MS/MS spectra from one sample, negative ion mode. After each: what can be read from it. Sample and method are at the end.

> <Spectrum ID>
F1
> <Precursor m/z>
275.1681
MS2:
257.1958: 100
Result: Ion formula probably C14H27O3S-. A better scan would help confirm this. Some main peaks are unassigned, so the spectrum may be mixed. Eluted at 3992 s. Collision energy 35.

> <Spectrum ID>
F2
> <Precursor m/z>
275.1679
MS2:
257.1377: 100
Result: Ion formula probably C14H27O3S-. A better scan would help confirm this. Some main peaks are unassigned, so the spectrum may be mixed. Eluted at 3990 s. Collision energy 35.

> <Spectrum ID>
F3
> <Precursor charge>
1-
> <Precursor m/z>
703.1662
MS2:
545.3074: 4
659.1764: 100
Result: Ion formula probably C36H31O15-. Confidence 0.64. Eluted at 3984 s. Collision energy 35.
Peaks: 659.1764 C35H31O13-

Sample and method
Listed for the study as a whole: Petroselinum crispum, blank sample
Acquired on: LTQ-FT (Thermo Fisher Scientific)
This injection: treatment: cultivation shelf grown; cultivar: Paramount; organism: Petroselinum crispum; tissue: shoot
Title: LC-MS analysis of parsley
Accession: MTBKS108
